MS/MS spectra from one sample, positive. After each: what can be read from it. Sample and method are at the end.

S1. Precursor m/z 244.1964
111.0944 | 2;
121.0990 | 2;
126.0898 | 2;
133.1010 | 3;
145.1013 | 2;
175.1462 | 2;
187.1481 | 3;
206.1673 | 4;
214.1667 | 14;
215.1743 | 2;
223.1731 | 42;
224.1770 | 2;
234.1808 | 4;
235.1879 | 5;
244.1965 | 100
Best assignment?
Not annotated. RT = 221 s

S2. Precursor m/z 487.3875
112.1122 | 13 C7H14N+;
296.0705 | 5;
358.2716 | 9 C23H36NO2+ (C7H15NO lost);
360.2772 | 6;
376.2890 | 7;
417.3320 | 4 C27H45O3+ (C3H6N2 lost);
445.3393 | 21 C27H45N2O3+ (C3H6 lost);
446.3481 | 6;
487.3864 | 100 C30H51N2O3+ (precursor)
Annotation?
Tentatively C=CC[N+]1(C2CC3C4CCC5CC(O)C(N6CCOCC6)CC5(C)C4CCC3(C)C2O)CCCC1 (C30H51N2O3, [M]+). Likely class: Steroids and steroid derivatives. Estimated probability 0.62. RT = 221 s.
Possible structures for C30H51N2O3 [M]+ (probability): C=CC[N+]1(C2CC3C4CCC5CC(O)C(N6CCOCC6)CC5(C)C4CCC3(C)C2O)CCCC1 62%; none of these 38%

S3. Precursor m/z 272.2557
183.1715 | 7;
224.2361 | 11 C15H30N+ (CH4O2 lost);
236.2363 | 5 C16H30N+ (2 H2O lost);
254.2449 | 100 C16H32NO+ (H2O lost);
255.2514 | 14
Best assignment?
Tentatively the lipid SPB 16:1;O2 (C16H33NO2, [M+H]+). Estimated probability 0.50. RT = 390 s

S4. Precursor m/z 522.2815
124.9970 | 13;
166.0602 | 7;
184.0720 | 100;
185.0745 | 10;
337.2704 | 15 C21H37O3+ (C3H8NO6P lost);
338.2769 | 9;
504.2672 | 5 C24H43NO8P+ (H2O lost);
520.3348 | 45
Identity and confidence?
Tentative composition C24H45NO9P+. This spectrum alone may not be enough to confirm it. Estimated probability 0.54. RT = 436 s

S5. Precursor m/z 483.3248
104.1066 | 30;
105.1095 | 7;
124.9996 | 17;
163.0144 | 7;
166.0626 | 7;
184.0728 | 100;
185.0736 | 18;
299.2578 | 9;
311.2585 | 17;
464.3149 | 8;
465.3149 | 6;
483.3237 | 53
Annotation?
Tentative formulas, best first: C26H47N2O4S+, score 0.51. The first would be C26H46N2O4S as [M+H]+. If C26H47N2O4S+: assigned ions: 465.3149 C26H45N2O3S+, 311.2585 C19H35O3+, 299.2578 C18H35O3+, 104.1066 C5H14NO+. RT = 437 s

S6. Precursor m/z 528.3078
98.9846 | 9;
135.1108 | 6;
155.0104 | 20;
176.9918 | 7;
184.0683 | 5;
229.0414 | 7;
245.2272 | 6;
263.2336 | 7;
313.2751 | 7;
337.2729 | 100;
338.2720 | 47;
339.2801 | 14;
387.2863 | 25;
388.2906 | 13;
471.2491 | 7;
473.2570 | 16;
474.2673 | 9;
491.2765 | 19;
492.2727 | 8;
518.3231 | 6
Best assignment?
Precursor loses C2H8NO4P to 387.2863. RT = 451 s

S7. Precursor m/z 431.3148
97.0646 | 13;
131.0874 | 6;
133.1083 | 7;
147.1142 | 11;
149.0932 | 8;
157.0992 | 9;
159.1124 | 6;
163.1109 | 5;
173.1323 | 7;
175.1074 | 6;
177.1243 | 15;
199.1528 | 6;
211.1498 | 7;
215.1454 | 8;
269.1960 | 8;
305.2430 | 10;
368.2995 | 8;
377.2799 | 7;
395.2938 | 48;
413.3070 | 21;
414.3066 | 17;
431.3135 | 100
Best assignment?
Composition C27H43O4+; not identified further. RT = 462 s

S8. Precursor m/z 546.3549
104.1054 | 23 C5H14NO+;
124.9989 | 12;
146.9823 | 5;
184.0721 | 81;
185.0756 | 6;
195.0063 | 3;
363.2919 | 4;
528.3417 | 5 C28H51NO6P+ (H2O lost);
544.3366 | 14;
546.3538 | 100 C28H53NO7P+ (precursor)
Annotation?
Likely the lipid LPC 20:3 (C28H52NO7P, [M+H]+). Estimated probability 0.71. RT = 463 s

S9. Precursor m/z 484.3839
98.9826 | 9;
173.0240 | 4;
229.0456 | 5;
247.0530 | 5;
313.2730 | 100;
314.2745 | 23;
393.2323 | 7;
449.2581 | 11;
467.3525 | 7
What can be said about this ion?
Tentative composition C24H54NO8+. This scan alone may not settle the call. Much of the strong signal is not assigned to this ion. RT = 466 s

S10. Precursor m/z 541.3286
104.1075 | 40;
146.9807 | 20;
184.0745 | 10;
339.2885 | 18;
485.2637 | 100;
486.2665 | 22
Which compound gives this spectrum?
Precursor loses C4H8 to 485.2637. RT = 475 s

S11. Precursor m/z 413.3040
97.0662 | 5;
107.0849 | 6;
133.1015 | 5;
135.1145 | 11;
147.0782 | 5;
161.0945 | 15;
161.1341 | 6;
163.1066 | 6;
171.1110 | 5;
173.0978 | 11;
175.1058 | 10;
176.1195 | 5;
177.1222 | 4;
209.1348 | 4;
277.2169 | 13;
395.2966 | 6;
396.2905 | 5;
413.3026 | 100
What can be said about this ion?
Ion C27H41O3+, likely [M+H]+ of C27H40O3; structure open. RT = 544 s

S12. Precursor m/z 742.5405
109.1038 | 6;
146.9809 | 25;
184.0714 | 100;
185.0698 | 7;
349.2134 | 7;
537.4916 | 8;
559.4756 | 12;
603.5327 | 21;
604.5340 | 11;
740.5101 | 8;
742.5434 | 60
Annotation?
Tentative formulas, best first: C39H78NNaO8P+, score 0.08. RT = 588 s

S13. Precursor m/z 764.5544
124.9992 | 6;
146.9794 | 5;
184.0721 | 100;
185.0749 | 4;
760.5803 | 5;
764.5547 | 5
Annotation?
Tentatively the lipid PC O-36:6 (C44H78NO7P, [M+H]+). This scan alone may not settle the call. Estimated probability 0.60. RT = 593 s

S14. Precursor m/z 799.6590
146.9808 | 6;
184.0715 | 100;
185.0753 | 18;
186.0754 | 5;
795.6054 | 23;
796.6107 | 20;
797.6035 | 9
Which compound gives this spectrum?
Likely the lipid SM 41:2;O2 (C46H91N2O6P, [M+H]+). Estimated probability 0.74. RT = 628 s

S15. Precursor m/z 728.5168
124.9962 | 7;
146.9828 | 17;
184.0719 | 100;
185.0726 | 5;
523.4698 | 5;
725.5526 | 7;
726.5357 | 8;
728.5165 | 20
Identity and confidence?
Tentative composition C38H76NNaO8P+. Likely class: Glycerophospholipids. Estimated probability 0.87. RT = 630 s

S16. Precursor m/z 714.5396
146.9799 | 8;
184.0726 | 100;
577.5199 | 7 C37H69O4+ (CH9NNaO3P lost);
714.5428 | 26 C38H78NNaO7P+ (precursor)
Best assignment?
Tentative composition C38H78NNaO7P+. Likely class: Glycerophospholipids. Another ion of the same compound would help confirm this. Estimated probability 0.85. RT = 631 s

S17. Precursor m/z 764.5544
146.9806 | 12;
164.0063 | 5 C2H8NNaO4P+;
184.0727 | 100;
185.0771 | 5;
561.5198 | 6;
707.4962 | 8 C39H73NaO7P+ (C3H7N lost);
760.5884 | 5;
764.5579 | 6 C42H80NNaO7P+ (precursor)
Annotation?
Tentative composition C42H80NNaO7P+. Estimated probability 0.64. RT = 656 s

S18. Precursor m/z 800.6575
146.9796 | 13;
184.0718 | 100;
185.0727 | 15;
186.0767 | 6;
649.5134 | 5 C36H74O7P+ (C10H17N lost);
766.5718 | 6;
768.5777 | 5;
792.5929 | 6;
793.5955 | 5;
796.6085 | 18;
797.5217 | 8;
797.6056 | 9;
798.5922 | 17
Annotation?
Tentative composition C46H91NO7P+. This scan alone may not settle the call. Estimated probability 0.60. RT = 658 s

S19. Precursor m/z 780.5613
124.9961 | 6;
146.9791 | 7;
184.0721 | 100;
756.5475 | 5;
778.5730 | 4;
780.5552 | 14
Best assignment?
Ion C44H79NO8P+, likely [M+H]+ of C44H78NO8P; structure open. Likely class: Glycerophospholipids. Estimated probability 0.94. RT = 659 s

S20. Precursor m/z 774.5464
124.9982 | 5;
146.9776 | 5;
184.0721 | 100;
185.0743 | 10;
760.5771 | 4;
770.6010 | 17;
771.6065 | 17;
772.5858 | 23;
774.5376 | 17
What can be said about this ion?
Tentative composition C45H77NO7P+. RT = 668 s

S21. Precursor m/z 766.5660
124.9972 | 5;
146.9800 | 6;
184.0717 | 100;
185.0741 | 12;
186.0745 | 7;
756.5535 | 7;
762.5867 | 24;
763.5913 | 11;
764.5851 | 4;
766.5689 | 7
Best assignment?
Tentative composition C44H81NO7P+. This scan alone may not settle the call. Estimated probability 0.78. RT = 674 s

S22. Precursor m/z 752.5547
109.0991 | 14;
119.0833 | 12;
133.0990 | 12;
146.9800 | 100;
184.0708 | 89;
239.2335 | 15;
294.3115 | 16;
307.2947 | 15;
361.2703 | 97 C23H37O3+;
362.2709 | 27;
390.3040 | 11;
392.2891 | 62 C20H43NO4P+;
393.2919 | 22;
441.2375 | 20 C23H38O6P+;
484.2824 | 11 C25H43NO6P+;
551.5020 | 71 C35H67O4+;
570.5193 | 13 C38H68NO2+ (C5H11O5P lost);
573.4845 | 35 C37H65O4+ (C6H14NO3P lost);
611.5338 | 41 C41H71O3+ (C2H8NO4P lost);
612.5427 | 14 C37H75NO3P+ (C6H4O4 lost);
697.4783 | 13;
752.5570 | 66 C43H79NO7P+ (precursor)
Identity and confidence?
Tentative composition C43H79NO7P+. Estimated probability 0.52. RT = 675 s

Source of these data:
Organism: Homo sapiens
MS platform: maXis
Extract: ethyl acetate:methanol:water 2:2:1
Clinical group: cystic fibrosis
Material: lung tissue
Data set: Cystic Fibrosis Human lung tissue
Tags: cystic fibrosis, human tissue, lung
